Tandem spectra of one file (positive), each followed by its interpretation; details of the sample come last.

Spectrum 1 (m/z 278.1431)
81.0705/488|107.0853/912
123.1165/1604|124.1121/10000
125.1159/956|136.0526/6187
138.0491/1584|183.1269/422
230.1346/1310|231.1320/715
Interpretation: Low-mass fragments fit 124.1121 C8H14N+, 123.1165 C9H15+, 107.0853 C8H11+. No formula scored well. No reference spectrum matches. Retention time: 16.4 min.

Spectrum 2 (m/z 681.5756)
70.0648/1643 C4H8N+|115.0866/10000 C5H11N2O+
116.0706/2185 C5H10NO2+|116.0897/640
133.0969/970 C5H13N2O2+|159.0775/707
351.3022/862 C26H39+|352.2856/1614
369.3135/603 C26H41O+|681.5780/7217 C40H77N2O6+ (precursor)
Interpretation: Tentatively CCCCCCCCCCCCCC(CC(=O)NC(CCCN)C(=O)O)OC(=O)CC(O)CCCCCCCC1CC1CCCCCC or a related isomer (C40H76N2O6, [M+H]+). Likely class: Carboxylic acids and derivatives. Retention time: 16.5 min.
Ranked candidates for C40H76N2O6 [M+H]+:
CCCCCCCCCCCCCC(CC(=O)NC(CCCN)C(=O)O)OC(=O)C(O)CCCCCCCCC1CC1CCCCCC: 0.30
CCCCCCCCCCCCCC(CC(=O)NC(CCCN)C(=O)O)OC(=O)CC(O)CCCCCCCC1CC1CCCCCC: 0.30
not listed: 0.40

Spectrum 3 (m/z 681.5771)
70.0652/1390 C4H8N+|115.0865/10000 C5H11N2O+
116.0713/2411|116.0891/922
133.0976/873 C5H13N2O2+|159.0767/939 C6H11N2O3+
351.3015/1156|352.2849/1261 C21H38NO3+
369.3113/703 C21H41N2O3+|681.5777/7876 C40H77N2O6+ (precursor)
Interpretation: Tentatively CCCCCCCCCCCCCC(CC(=O)NC(CCCN)C(=O)O)OC(=O)CC(O)CCCCCCCC1CC1CCCCCC or a related isomer (C40H76N2O6, [M+H]+). Likely class: Carboxylic acids and derivatives. Retention time: 17.2 min.
Ranked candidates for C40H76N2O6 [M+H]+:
CCCCCCCCCCCCCC(CC(=O)NC(CCCN)C(=O)O)OC(=O)C(O)CCCCCCCCC1CC1CCCCCC: 0.30
CCCCCCCCCCCCCC(CC(=O)NC(CCCN)C(=O)O)OC(=O)CC(O)CCCCCCCC1CC1CCCCCC: 0.30
not listed: 0.40

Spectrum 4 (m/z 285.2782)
81.0697/703 C6H9+|83.0858/583 C6H11+
85.1009/1051 C6H13+|89.0595/1661
95.0853/799 C7H11+ loss of C11H26O2|97.1012/599 C7H13+ loss of C11H24O2
103.0754/1355 C5H11O2+ loss of C13H26|109.1014/573 C8H13+ loss of C10H24O2
117.0916/593 C6H13O2+ loss of C12H24|285.2791/10000 C18H37O2+ (precursor)
Interpretation: Tentatively stearic acid, CCCCCCCCCCCCCCCCCC(=O)O or a related isomer (C18H36O2, [M+H]+). Likely class: Fatty Acyls. Retention time: 17.4 min.
Ranked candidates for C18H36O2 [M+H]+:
stearic acid, CCCCCCCCCCCCCCCCCC(=O)O: 0.54
7,15-dimethylhexadecanoic acid, CC(C)CCCCCCCC(C)CCCCCC(=O)O: 0.03
10,15-dimethylhexadecanoic acid, CC(C)CCCCC(C)CCCCCCCCC(=O)O: 0.03
not listed: 0.40

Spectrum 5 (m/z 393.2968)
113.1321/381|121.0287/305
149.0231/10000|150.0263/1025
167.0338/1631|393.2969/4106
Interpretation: C22H42NaO4+; most likely C22H42O4 as [M+Na]+. No structure assigned. Retention time: 17.8 min.

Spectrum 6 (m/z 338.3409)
69.0695/617 C5H9+|81.0696/586 C6H9+
83.0854/1434 C6H11+|95.0854/847 C7H11+
97.1010/1212 C7H13+|100.0756/591 C5H10NO+
114.0913/561 C6H12NO+|303.3046/810 C22H39+ loss of H2O + NH3
321.3151/1930 C22H41O+ loss of NH3|338.3417/10000 C22H44NO+ (precursor)
Interpretation: C22H44NO+; most likely C22H43NO as [M+H]+. No structure assigned. Likely class: Fatty Acyls. Retention time: 17.9 min.

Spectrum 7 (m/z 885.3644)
91.0542/1445 C7H7+|119.0852/10000 C9H11+
120.0885/651|184.0727/1559 C9H12O4+•
377.0541/709|689.2423/923
767.2909/496|768.2905/475
807.3186/651 C47H53O8P2+ loss of C6H6|885.3682/8062 C53H59O8P2+ (precursor)
Interpretation: [M+H]+ of C53H58O8P2; best candidate, uncertain: CC(C)(c1ccccc1)c1ccc(OP2(=O)OCC3(CO2)COP(=O)(Oc2ccc(C(C)(C)c4ccccc4)cc2C(C)(C)c2ccccc2)OC3)c(C(C)(C)c2ccccc2)c1. This scan alone may not settle the call. Retention time: 17.9 min.
Ranked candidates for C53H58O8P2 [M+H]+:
CC(C)(c1ccccc1)c1ccc(OP2(=O)OCC3(CO2)COP(=O)(Oc2ccc(C(C)(C)c4ccccc4)cc2C(C)(C)c2ccccc2)OC3)c(C(C)(C)c2ccccc2)c1: 0.52
not listed: 0.48

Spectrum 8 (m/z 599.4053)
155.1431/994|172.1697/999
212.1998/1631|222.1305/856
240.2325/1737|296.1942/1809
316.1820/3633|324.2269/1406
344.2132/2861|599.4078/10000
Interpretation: Low-mass fragments fit 172.1697 C10H22NO+, 155.1431 C10H19O+. No formula scored well. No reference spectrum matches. Retention time: 18.0 min.

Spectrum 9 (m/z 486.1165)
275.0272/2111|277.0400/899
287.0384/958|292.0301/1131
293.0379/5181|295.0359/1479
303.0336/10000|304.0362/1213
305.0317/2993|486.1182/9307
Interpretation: Ranked ion formulas (unconfirmed): C19H24N3O10S+ (100% of fragment height). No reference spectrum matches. Retention time: 18.2 min.

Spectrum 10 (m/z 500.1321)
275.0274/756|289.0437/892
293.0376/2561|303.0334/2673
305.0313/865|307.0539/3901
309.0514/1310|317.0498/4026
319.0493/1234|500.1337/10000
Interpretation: Ranked ion formulas (unconfirmed): C20H26N3O10S+ (100% of fragment height). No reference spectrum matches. Retention time: 18.4 min.

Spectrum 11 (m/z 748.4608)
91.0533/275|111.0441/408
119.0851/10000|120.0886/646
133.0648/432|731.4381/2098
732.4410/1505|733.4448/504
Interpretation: Low-mass fragments fit 119.0851 C9H11+. Ranked ion formulas (unconfirmed): C45H63N3NaO5+ (100% of fragment height). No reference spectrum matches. Retention time: 19.3 min.

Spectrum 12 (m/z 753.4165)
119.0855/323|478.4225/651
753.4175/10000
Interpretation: Likely siloxane background ion. This scan alone may not settle the call. Retention time: 19.3 min.

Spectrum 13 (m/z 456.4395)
81.0699/1007 C6H9+|95.0852/1377 C7H11+
366.4106/520 C25H52N+ loss of C3H6O3|378.4096/3083 C26H52N+ loss of C2H6O3
379.4123/672|396.4211/1327 C26H54NO+ loss of C2H4O2
420.4193/646 C28H54NO+ loss of 2 H2O|438.4308/10000 C28H56NO2+ loss of H2O
439.4348/2729|456.4417/3906 C28H58NO3+ (precursor)
Interpretation: Probably Cer 28:0;O2, C28H57NO3, as [M+H]+. Retention time: 19.3 min.

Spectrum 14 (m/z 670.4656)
111.0437/254|119.0851/10000 C9H11+
120.0883/971|129.0546/343
133.0645/226|135.0799/281
519.3687/222|653.4426/2229 C40H61O7+ loss of NH3
654.4446/1055|655.4496/221
Interpretation: Ion formula probably C40H64NO7+. Retention time: 19.3 min.

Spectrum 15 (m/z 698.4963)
91.0539/353|111.0442/273
119.0852/10000 C9H11+|120.0888/828
129.0541/454 C6H9O3+|133.0647/221
135.0801/330|681.4732/2288 C42H65O7+ loss of NH3
682.4767/1061|683.4804/194
Interpretation: C42H68NO7+; most likely C42H64O7 as [M+NH4]+. No structure assigned. Retention time: 20.1 min.
Ranked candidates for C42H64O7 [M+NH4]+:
CCCCCCCCCCCCCCCCCC(=O)OCC(O)C1OC(c2ccc(C)c(C)c2)OC2COC(c3ccc(C)c(C)c3)OC21: 0.33
not listed: 0.67

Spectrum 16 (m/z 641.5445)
70.0648/2125 C4H8N+|115.0861/10000 C5H11N2O+
116.0704/2433 C5H10NO2+|116.0887/483
133.0966/869 C5H13N2O2+|159.0766/418 C6H11N2O3+
333.2896/435 C21H37N2O+|351.2999/565 C21H39N2O2+
352.2857/1692|641.5462/7876 C37H73N2O6+ (precursor)
Interpretation: C37H73N2O6+; most likely C37H72N2O6 as [M+H]+. No structure assigned. Likely class: Carboxylic acids and derivatives. Retention time: 21.8 min.

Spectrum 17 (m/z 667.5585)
70.0648/1779 C4H8N+|115.0861/10000 C5H11N2O+
116.0702/2195 C5H10NO2+|116.0891/698
133.0972/795 C5H13N2O2+|159.0759/559 C6H11N2O3+
351.3011/710 C21H39N2O2+|352.2857/1619
369.3103/574 C21H41N2O3+|667.5632/7783 C39H75N2O6+ (precursor)
Interpretation: C39H75N2O6+; most likely C39H74N2O6 as [M+H]+. No structure assigned. Likely class: Carboxylic acids and derivatives. Retention time: 21.9 min.
Ranked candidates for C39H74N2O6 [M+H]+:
CCCCCCC=CCCCCCCCC(O)CC(=O)OC(CCCCCCCCCCCCC)CC(=O)NC(CCCN)C(=O)O (in silico): 0.11
not listed: 0.89

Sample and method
Sample origin: Burkholderia
Mass spectrometer: impact
Sample: extract: ethyl acetate; medium: LB; time: 24 h; strain: Burkholderia cenocepacia K56-2
Title: Burkholderia trimethoprim LB
Accession: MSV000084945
